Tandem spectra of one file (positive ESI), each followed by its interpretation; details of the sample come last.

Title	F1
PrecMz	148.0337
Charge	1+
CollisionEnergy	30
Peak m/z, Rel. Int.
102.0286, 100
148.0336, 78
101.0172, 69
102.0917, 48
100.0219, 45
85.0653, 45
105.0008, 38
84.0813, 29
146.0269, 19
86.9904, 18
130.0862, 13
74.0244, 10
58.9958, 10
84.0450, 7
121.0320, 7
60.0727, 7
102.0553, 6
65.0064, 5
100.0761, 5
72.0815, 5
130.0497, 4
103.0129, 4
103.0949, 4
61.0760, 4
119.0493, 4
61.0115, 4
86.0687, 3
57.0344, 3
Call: Ion formula probably C5H8NO2S+. The selected precursor is its M+2 isotope peak. The spectrum may be mixed. It comes off at 8.1 min.

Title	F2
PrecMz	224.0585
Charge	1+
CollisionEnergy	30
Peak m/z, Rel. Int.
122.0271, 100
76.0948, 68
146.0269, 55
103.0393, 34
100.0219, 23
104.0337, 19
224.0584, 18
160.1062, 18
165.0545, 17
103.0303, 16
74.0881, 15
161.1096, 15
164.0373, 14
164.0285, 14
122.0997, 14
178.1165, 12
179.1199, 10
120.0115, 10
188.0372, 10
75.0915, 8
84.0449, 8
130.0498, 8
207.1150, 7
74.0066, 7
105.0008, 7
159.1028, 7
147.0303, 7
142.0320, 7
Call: Ion formula probably C7H14NO5S+. Another ion of the same compound would help confirm this. Estimated probability 0.85. It comes off at 8.1 min.
Peak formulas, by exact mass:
74.0066 C2H4NS+ (loss of C5H10O5)
84.0449 C4H6NO+ (loss of C3H8O4S)
100.0219 C4H6NS+ (loss of C3H8O5)
103.0393 C4H7O3+ (loss of C3H7NO2S)
104.0337 C3H6NO3+ (loss of C4H8O2S)
105.0008 C3H5O2S+ (loss of C4H9NO3)
120.0115 C3H6NO2S+ (loss of C4H8O3)
122.0271 C3H8NO2S+ (loss of C4H6O3)
130.0498 C5H8NO3+ (loss of C2H6O2S)
142.0320 C6H8NOS+ (loss of CH6O4)
146.0269 C5H8NO2S+ (loss of C2H6O3)
164.0373 C5H10NO3S+ (loss of C2H4O2)
188.0372 C7H10NO3S+ (loss of 2 H2O)
224.0584 precursor

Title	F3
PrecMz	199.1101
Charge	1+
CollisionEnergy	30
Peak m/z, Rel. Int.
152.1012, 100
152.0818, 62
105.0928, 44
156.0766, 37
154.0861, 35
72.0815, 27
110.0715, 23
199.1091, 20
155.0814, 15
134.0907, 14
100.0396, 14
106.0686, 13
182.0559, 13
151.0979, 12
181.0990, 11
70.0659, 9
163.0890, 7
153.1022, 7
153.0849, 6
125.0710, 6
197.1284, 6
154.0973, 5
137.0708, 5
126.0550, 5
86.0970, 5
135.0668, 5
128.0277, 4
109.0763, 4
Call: Mass differences fit H2O to 181.0990. By mass alone: 72.0815 C4H10N+, 70.0659 C4H8N+. Formula: undetermined. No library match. It comes off at 8.3 min.

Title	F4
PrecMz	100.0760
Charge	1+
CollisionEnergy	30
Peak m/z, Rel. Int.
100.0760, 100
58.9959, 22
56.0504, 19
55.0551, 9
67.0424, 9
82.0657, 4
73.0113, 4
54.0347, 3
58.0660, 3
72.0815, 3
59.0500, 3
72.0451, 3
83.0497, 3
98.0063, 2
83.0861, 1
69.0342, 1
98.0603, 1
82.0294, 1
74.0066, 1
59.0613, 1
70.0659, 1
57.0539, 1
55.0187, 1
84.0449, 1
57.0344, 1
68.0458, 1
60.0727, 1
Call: Likely formula C5H9NO ([M+H]+, ion C5H10NO+). Estimated probability 0.75. It comes off at 8.3 min.
Peak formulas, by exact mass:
54.0347 C3H4N+ (loss of C2H6O)
55.0551 C4H7+ (loss of CH3NO)
56.0504 C3H6N+ (loss of C2H4O)
58.0660 C3H8N+ (loss of C2H2O)
59.0500 C3H7O+ (loss of C2H3N)
69.0342 C4H5O+ (loss of CH5N)
72.0451 C3H6NO+ (loss of C2H4)
72.0815 C4H10N+ (loss of CO)
82.0657 C5H8N+ (loss of H2O)
83.0497 C5H7O+ (loss of NH3)
100.0760 precursor
Candidates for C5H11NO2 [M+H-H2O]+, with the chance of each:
0.11 5-aminopentanoate, NCCCCC(=O)O
0.89 not listed

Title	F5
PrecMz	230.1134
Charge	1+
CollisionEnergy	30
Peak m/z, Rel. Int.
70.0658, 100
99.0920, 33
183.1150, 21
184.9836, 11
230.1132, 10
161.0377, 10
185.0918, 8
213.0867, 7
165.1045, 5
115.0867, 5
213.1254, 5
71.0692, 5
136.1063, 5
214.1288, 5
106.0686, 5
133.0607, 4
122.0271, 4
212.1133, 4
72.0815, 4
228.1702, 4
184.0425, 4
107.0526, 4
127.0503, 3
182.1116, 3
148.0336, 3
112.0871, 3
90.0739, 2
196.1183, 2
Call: Likely formula C9H15N3O4 ([M+H]+, ion C9H16N3O4+). A better scan would help confirm this. Estimated probability 0.93. The spectrum may be mixed. It comes off at 8.3 min.
Peak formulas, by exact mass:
70.0658 C4H8N+ (loss of C5H8N2O4)
72.0815 C4H10N+ (loss of C5H6N2O4)
99.0920 C5H11N2+ (loss of C4H5NO4)
115.0867 C5H11N2O+ (loss of C4H5NO3)
133.0607 C4H9N2O3+ (loss of C5H7NO)
185.0918 C8H13N2O3+ (loss of CH3NO)
213.0867 C9H13N2O4+ (loss of NH3)
230.1132 precursor
Candidates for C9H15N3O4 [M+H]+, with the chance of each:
0.17 prolylasparagine, NC(=O)CC(NC(=O)C1CCCN1)C(=O)O
0.83 not listed

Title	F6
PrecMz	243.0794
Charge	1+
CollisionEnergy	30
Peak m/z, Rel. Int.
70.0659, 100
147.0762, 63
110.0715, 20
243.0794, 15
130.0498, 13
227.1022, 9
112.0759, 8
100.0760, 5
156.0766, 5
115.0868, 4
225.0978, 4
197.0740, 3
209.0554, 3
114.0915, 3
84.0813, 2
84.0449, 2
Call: Ion formula probably C10H15N2O3S+. Estimated probability 0.89. The spectrum may be mixed. It comes off at 8.2 min.
Peak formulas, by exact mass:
70.0659 C4H8N+ (loss of C6H7NO3S)
100.0760 C5H10NO+ (loss of C5H5NO2S)
112.0759 C6H10NO+ (loss of C4H5NO2S)
130.0498 C5H8NO3+ (loss of C5H7NS)
147.0762 C5H11N2O3+ (loss of C5H4S)
243.0794 precursor

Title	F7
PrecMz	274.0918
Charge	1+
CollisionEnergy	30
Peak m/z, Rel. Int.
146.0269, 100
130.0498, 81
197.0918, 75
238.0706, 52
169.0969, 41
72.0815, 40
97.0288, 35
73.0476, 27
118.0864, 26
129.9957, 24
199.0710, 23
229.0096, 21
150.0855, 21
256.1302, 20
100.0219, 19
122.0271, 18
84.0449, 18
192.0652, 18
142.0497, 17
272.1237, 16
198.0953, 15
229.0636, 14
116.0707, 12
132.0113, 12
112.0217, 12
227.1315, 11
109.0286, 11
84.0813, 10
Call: Mass differences fit 2 H2O to 238.0706. By mass alone: 142.0497 C6H8NO3+, 130.0498 C5H8NO3+, 118.0864 C5H12NO2+, 116.0707 C5H10NO2+, 109.0286 C6H5O2+, 97.0288 C5H5O2+, 84.0813 C5H10N+, 84.0449 C4H6NO+, 72.0815 C4H10N+. Often a marker: 84.0449 (glutamate or glutamine fragment); isomers are possible. Formula: undetermined. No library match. The spectrum may be mixed. It comes off at 8.3 min.

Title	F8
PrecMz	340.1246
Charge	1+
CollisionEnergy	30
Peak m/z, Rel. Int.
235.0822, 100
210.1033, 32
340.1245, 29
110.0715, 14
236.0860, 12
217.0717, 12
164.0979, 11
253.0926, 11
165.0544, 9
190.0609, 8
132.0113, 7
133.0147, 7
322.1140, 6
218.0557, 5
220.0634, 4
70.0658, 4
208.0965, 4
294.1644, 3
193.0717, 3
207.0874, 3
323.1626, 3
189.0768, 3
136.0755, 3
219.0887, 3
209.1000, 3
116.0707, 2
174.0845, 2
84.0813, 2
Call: Formula candidates: C13H18N5O6+, score 0.68. If right, neutral C13H17N5O6, [M+H]+. If C13H18N5O6+: assigned ions: 322.1140 C13H16N5O5+, 253.0926 C10H13N4O4+, 235.0822 C10H11N4O3+, 218.0557 C10H8N3O3+, 190.0609 C9H8N3O2+, 165.0544 C9H9O3+, 110.0715 C5H8N3+, 70.0658 C4H8N+. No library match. It comes off at 8.1 min.

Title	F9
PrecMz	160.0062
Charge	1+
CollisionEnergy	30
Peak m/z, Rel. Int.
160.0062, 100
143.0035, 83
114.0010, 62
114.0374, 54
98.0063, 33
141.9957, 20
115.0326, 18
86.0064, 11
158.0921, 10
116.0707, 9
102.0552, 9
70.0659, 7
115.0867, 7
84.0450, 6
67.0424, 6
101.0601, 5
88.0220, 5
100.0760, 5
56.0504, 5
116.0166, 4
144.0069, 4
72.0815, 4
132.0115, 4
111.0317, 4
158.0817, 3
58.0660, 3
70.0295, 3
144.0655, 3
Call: Likely formula C5H5NO3S ([M+H]+, ion C5H6NO3S+). Estimated probability 0.81. It comes off at 8.1 min.
Peak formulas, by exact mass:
56.0504 C3H6N+ (loss of C2O3S)
84.0450 C4H6NO+ (loss of CO2S)
86.0064 C3H4NS+ (loss of C2H2O3)
88.0220 C3H6NS+ (loss of C2O3)
98.0063 C4H4NS+ (loss of CH2O3)
114.0010 C4H4NOS+ (loss of CH2O2)
116.0166 C4H6NOS+ (loss of CO2)
132.0115 C4H6NO2S+ (loss of CO)
141.9957 C5H4NO2S+ (loss of H2O)
143.0035 C5H5NO2S+•
160.0062 precursor
Candidates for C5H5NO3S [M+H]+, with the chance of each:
0.18 O=C(O)C1=NC=CS(O)=C1 (in silico)
0.82 not listed

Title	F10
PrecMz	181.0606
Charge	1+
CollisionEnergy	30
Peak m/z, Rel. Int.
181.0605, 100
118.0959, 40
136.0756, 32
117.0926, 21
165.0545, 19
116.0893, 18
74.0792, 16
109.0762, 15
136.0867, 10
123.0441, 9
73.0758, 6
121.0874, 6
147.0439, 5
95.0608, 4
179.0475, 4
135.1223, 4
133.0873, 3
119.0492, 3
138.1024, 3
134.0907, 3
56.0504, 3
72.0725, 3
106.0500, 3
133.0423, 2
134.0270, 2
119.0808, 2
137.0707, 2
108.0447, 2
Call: Composition C8H9N2O3+; not identified further. Another ion of the same compound would help confirm this. Much of the strong signal is not assigned to this ion. It comes off at 8.1 min.

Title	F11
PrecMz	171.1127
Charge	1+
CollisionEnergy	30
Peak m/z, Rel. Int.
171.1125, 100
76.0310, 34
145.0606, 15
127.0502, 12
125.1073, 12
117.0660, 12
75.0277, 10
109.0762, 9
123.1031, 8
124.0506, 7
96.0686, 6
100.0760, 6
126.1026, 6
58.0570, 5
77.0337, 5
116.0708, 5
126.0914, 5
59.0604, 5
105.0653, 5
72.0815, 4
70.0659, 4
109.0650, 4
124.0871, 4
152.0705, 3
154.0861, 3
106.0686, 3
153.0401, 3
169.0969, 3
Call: Likely formula C8H14N2O2 ([M+H]+, ion C8H15N2O2+). Estimated probability 0.77. It comes off at 8.1 min.
Peak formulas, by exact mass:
59.0604 C2H7N2+ (loss of C6H8O2)
70.0659 C4H8N+ (loss of C4H7NO2)
72.0815 C4H10N+ (loss of C4H5NO2)
76.0310 C6H4+•
100.0760 C5H10NO+ (loss of C3H5NO)
105.0653 C3H9N2O2+ (loss of C5H6)
109.0650 C7H9O+ (loss of CH6N2O)
109.0762 C6H9N2+ (loss of C2H6O2)
116.0708 C5H10NO2+ (loss of C3H5N)
117.0660 C4H9N2O2+ (loss of C4H6)
125.1073 C7H13N2+ (loss of CH2O2)
126.0914 C7H12NO+ (loss of CH3NO)
127.0502 C5H7N2O2+ (loss of C3H8)
154.0861 C8H12NO2+ (loss of NH3)
171.1125 precursor

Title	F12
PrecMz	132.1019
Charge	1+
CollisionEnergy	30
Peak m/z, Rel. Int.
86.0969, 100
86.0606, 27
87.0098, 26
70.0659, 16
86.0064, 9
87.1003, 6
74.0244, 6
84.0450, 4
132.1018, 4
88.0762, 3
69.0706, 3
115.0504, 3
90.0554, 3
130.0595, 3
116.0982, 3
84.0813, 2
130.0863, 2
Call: Likely formula C6H13NO2 ([M+H]+, ion C6H14NO2+). Estimated probability 0.86. It comes off at 8.2 min.
Peak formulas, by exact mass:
70.0659 C4H8N+ (loss of C2H6O2)
74.0244 C2H4NO2+ (loss of C4H10)
84.0450 C4H6NO+ (loss of C2H8O)
86.0606 C4H8NO+ (loss of C2H6O)
86.0969 C5H12N+ (loss of CH2O2)
132.1018 precursor
Candidates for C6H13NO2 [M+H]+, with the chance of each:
0.10 Isoleucine, CCC(C)C(N)C(=O)O
0.07 Leucine, CC(C)CC(N)C(=O)O
0.06 2-(propylamino)propanoic acid, CCCNC(C)C(=O)O
0.77 not listed

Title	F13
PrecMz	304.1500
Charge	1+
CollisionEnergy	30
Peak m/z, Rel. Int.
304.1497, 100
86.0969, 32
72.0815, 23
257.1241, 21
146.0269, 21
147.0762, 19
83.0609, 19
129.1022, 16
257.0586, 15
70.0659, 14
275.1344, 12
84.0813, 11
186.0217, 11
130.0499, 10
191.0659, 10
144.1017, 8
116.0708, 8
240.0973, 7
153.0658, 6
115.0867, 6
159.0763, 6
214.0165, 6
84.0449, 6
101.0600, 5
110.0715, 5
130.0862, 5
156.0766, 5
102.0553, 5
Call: Ion formula probably C12H22N3O6+. This spectrum alone may not be enough to confirm it. Estimated probability 0.83. It comes off at 8.2 min.
Peak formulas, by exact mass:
70.0659 C4H8N+
72.0815 C4H10N+
83.0609 C4H7N2+
84.0449 C4H6NO+
84.0813 C5H10N+
86.0969 C5H12N+
101.0600 C5H9O2+
102.0553 C4H8NO2+
110.0715 C5H8N3+ (loss of C7H14O6)
115.0867 C5H11N2O+ (loss of C7H11NO5)
116.0708 C5H10NO2+ (loss of C7H12N2O4)
129.1022 C6H13N2O+ (loss of C6H9NO5)
130.0499 C5H8NO3+ (loss of C7H14N2O3)
130.0862 C6H12NO2+ (loss of C6H10N2O4)
144.1017 C7H14NO2+ (loss of C5H8N2O4)
147.0762 C5H11N2O3+ (loss of C7H11NO3)
153.0658 C7H9N2O2+ (loss of C5H13NO4)
156.0766 C6H10N3O2+ (loss of C6H12O4)
159.0763 C6H11N2O3+ (loss of C6H11NO3)
191.0659 C6H11N2O5+ (loss of C6H11NO)
240.0973 C10H14N3O4+ (loss of C2H8O2)
304.1497 precursor

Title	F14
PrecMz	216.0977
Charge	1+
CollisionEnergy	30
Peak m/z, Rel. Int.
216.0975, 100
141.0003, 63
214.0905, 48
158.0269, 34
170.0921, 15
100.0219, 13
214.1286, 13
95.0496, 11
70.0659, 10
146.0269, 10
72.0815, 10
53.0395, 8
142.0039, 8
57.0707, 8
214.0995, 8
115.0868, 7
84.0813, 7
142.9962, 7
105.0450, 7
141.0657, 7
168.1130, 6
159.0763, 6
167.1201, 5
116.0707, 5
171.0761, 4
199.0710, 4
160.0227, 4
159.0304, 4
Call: Composition C8H14N3O4+; not identified further. Another ion of the same compound would help confirm this. Much of the strong signal is not assigned to this ion. It comes off at 8.2 min.

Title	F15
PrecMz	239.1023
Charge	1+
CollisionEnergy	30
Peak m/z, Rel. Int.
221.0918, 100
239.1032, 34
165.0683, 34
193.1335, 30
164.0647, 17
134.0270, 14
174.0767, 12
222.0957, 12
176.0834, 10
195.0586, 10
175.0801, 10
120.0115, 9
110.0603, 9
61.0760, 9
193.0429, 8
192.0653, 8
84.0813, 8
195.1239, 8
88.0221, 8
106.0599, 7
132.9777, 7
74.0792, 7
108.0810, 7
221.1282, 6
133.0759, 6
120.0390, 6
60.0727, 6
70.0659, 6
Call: Ion formula probably C11H15N2O4+. It comes off at 8.2 min.

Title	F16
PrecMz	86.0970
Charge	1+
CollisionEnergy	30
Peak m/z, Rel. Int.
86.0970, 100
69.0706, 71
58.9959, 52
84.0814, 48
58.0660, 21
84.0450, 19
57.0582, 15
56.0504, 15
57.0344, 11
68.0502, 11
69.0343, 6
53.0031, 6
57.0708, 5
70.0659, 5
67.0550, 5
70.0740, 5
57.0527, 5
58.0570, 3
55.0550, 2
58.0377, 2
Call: Likely formula C5H11N ([M+H]+, ion C5H12N+). It comes off at 8.2 min.

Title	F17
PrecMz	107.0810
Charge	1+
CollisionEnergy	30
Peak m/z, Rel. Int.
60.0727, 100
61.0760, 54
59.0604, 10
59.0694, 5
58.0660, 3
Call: Mass differences fit CH2O2 to 61.0760. By mass alone: 61.0760 C2H9N2+, 59.0604 C2H7N2+. Formula: undetermined. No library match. It comes off at 8.3 min.

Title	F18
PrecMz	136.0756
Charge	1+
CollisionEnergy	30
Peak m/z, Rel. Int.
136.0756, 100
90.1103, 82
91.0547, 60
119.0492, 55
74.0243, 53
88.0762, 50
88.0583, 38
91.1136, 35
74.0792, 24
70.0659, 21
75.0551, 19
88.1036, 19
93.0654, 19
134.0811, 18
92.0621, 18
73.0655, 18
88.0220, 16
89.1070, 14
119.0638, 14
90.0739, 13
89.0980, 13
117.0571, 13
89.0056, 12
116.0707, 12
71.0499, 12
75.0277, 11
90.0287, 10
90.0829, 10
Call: Composition C8H10NO+; not identified further. It comes off at 8.1 min.

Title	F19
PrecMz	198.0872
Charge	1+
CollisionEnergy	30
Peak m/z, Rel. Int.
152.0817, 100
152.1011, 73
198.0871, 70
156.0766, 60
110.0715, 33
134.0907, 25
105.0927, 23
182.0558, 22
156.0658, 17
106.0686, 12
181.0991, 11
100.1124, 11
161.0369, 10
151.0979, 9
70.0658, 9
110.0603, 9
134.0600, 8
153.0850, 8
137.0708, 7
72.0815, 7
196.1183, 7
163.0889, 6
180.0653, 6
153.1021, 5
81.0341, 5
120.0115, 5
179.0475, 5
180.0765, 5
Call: Tentatively N-Acetylhistidine, CC(=O)NC(Cc1cnc[nH]1)C(=O)O or a related isomer (C8H11N3O3, [M+H]+). Estimated probability 0.62. It comes off at 8.1 min.
Peak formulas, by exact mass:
70.0658 C4H8N+ (loss of C4H4N2O3)
72.0815 C4H10N+ (loss of C4H2N2O3)
81.0341 C5H5O+ (loss of C3H7N3O2)
110.0603 C6H8NO+ (loss of C2H4N2O2)
110.0715 C5H8N3+ (loss of C3H4O3)
137.0708 C7H9N2O+ (loss of CH3NO2)
152.0817 C7H10N3O+ (loss of CH2O2)
156.0658 C7H10NO3+ (loss of CH2N2)
156.0766 C6H10N3O2+ (loss of C2H2O)
180.0765 C8H10N3O2+ (loss of H2O)
182.0558 C7H8N3O3+ (loss of CH4)
198.0871 precursor
Candidates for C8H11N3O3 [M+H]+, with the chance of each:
0.26 N-Acetylhistidine, CC(=O)NC(Cc1cnc[nH]1)C(=O)O
0.74 not listed

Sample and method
Organism or sample type: Mus musculus gut microbiota
Instrument: Thermo Q Exactive Orbitrap
Sample metadata: dose: 4 g/L; method: HILIC positive mode; treatment: 13C-inulin; time: 24 h; material: culture medium of fecal microbiota; matrix: Media
Title: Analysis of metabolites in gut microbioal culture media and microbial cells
